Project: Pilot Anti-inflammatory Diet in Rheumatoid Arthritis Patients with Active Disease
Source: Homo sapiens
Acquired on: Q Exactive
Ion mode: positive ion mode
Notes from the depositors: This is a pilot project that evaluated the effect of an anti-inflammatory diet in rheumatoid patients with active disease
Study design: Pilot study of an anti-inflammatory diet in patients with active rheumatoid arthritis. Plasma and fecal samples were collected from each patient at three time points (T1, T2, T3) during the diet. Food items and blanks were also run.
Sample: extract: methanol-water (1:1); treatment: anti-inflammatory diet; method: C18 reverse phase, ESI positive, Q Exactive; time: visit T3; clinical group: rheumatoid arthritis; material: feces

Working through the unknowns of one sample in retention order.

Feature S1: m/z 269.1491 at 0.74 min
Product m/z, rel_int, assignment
50.9813, 33, 
52.9797, 38, 
60.0451, 34, C2H6NO+
70.0661, 158, C4H8N+
84.0454, 43, C4H6NO+
84.0815, 128, C5H10N+
86.0975, 70, C5H12N+
101.0607, 48, C5H9O2+
106.0795, 38, 
110.0719, 112, 
112.0874, 44, 
122.0972, 92, C8H12N+
129.9160, 40, 
136.0756, 59, C8H10NO+
156.0770, 86, 
183.0852, 41, 
233.1291, 45, C13H17N2O2+
235.2991, 46, 
251.1377, 102, 
269.1494, 1000, precursor
Interpretation: Ion formula probably C13H21N2O4+. Another ion of the same compound would help confirm this.

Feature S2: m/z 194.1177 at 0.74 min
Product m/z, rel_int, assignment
58.0661, 167, C3H8N+
72.0116, 18, 
135.0442, 463, C8H7O2+
158.0944, 22, 
166.0864, 26, C9H12NO2+
170.9143, 71, 
176.0700, 28, 
188.9249, 280, 
194.1177, 1000, precursor
Interpretation: Tentatively (4-carboxyphenyl)methyl-trimethylazanium, C[N+](C)(C)Cc1ccc(C(=O)O)cc1 (C11H16NO2, [M]+). Class: Benzene and substituted derivatives.
Possible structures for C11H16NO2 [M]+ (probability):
  (4-carboxyphenyl)methyl-trimethylazanium, C[N+](C)(C)Cc1ccc(C(=O)O)cc1, p=0.67
  (3-carboxyphenyl)methyl-trimethylazanium, C[N+](C)(C)Cc1cccc(C(=O)O)c1, p=0.03
  not listed, p=0.30

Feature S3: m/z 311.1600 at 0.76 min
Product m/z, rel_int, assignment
55.0551, 119, C4H7+
65.9707, 35, 
70.0657, 32, C4H8N+
83.0499, 83, C5H7O+
84.0815, 91, C5H10N+
101.0601, 265, C5H9O2+
110.0608, 49, C6H8NO+
111.0558, 570, C5H7N2O+
120.0811, 57, C8H10N+
129.1028, 36, C6H13N2O+
140.0703, 45, C7H10NO2+
211.1081, 777, C10H15N2O3+
311.1606, 1000, precursor
Interpretation: Ion formula probably C15H23N2O5+. This scan alone may not settle the call.

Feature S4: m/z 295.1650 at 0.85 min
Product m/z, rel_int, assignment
55.0551, 128, C4H7+
60.8932, 40, 
72.0817, 79, C4H10N+
74.0909, 50, 
83.0499, 96, C5H7O+
84.0816, 158, C5H10N+
86.0972, 203, C5H12N+
101.0602, 271, C5H9O2+
120.0814, 66, C8H10N+
126.9982, 36, 
129.1028, 57, C6H13N2O+
145.0129, 41, 
149.1076, 81, C9H13N2+
177.1022, 276, C10H13N2O+
193.9661, 45, 
195.1140, 150, C10H15N2O2+
271.0707, 41, 
295.1650, 1000, precursor
Interpretation: Ion C15H23N2O4+, likely [M+H]+ of C15H22N2O4; structure open.

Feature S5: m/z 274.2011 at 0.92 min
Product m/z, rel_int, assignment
58.9195, 26, 
70.0661, 40, C4H8N+
72.0815, 53, C4H10N+
75.8801, 23, 
84.0816, 41, C5H10N+
86.0972, 64, C5H12N+
96.8891, 25, 
101.0600, 72, C5H9O2+
115.0871, 81, 
120.0811, 39, C8H10N+
132.1020, 29, C6H14NO2+
143.0818, 40, 
157.1339, 26, 
194.1911, 48, C13H24N+
196.0974, 48, 
196.1695, 122, C12H22NO+
203.1372, 26, 
214.1078, 30, 
232.1193, 29, 
238.1066, 31, 
238.1798, 40, 
256.1178, 93, 
256.1914, 249, C14H26NO3+
274.2014, 1000, precursor
Interpretation: Ion C14H28NO4+, likely [M+H]+ of C14H27NO4; structure open.

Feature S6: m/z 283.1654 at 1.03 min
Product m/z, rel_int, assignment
70.0658, 20, C4H8N+
83.0611, 117, C4H7N2+
84.0815, 24, C5H10N+
88.9378, 20, 
101.0601, 56, C5H9O2+
183.1129, 187, C9H15N2O2+
244.0135, 21, 
255.8592, 19, 
265.9704, 24, 
283.1656, 1000, precursor
Interpretation: Ion formula probably C14H23N2O4+.
Possible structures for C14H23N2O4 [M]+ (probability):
  Cc1n(CCCCC(=O)O)cc[n+]1CCCCC(=O)O (in silico), p=0.16
  not listed, p=0.84

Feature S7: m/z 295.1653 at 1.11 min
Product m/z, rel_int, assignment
60.0452, 26, 
70.0657, 31, 
72.0815, 43, C4H10N+
84.0451, 31, 
84.0814, 51, C5H10N+
86.0970, 1000, C5H12N+
101.0603, 53, C5H9O2+
120.0810, 34, 
129.1029, 47, C6H13N2O+
136.0759, 84, C8H10NO+
165.0550, 52, C9H9O3+
182.0814, 102, C9H12NO3+
295.1645, 167, precursor
Interpretation: [M+H]+ of C15H22N2O4; a weak lead is H-Leu-Tyr-OH, CC(C)CC(N)C(=O)NC(Cc1ccc(O)cc1)C(=O)O or something close to it.
Possible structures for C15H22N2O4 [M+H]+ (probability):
  H-Leu-Tyr-OH, CC(C)CC(N)C(=O)NC(Cc1ccc(O)cc1)C(=O)O, p=0.64
  Ile-Tyr, CCC(C)C(N)C(=O)NC(Cc1ccc(O)cc1)C(=O)O, p=0.11
  not listed, p=0.25

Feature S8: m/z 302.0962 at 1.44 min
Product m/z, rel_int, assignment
84.0814, 57, C5H10N+
86.0971, 310, 
90.0198, 44, 
117.9927, 43, 
129.1024, 44, 
135.0554, 598, C7H7N2O+
136.0760, 167, C8H10NO+
137.0841, 148, C8H11NO+•
154.0865, 318, C8H12NO2+
168.0481, 1000, C8H10NOS+
199.1802, 115, 
250.9892, 85, 
267.2232, 52, 
269.1169, 208, C15H15N3O2+•
302.0960, 935, precursor
Interpretation: Tentatively Cc1c[nH]c(CSc2nc3ccc(O)cc3[nH]2)c(C)c1=O (C15H15N3O2S, [M+H]+). Class: Benzimidazoles.
Possible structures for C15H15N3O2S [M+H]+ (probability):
  Cc1c[nH]c(CSc2nc3ccc(O)cc3[nH]2)c(C)c1=O, p=0.55
  COc1ccnc(CSc2nc3c(O)cccc3[nH]2)c1C (in silico), p=0.04
  not listed, p=0.41
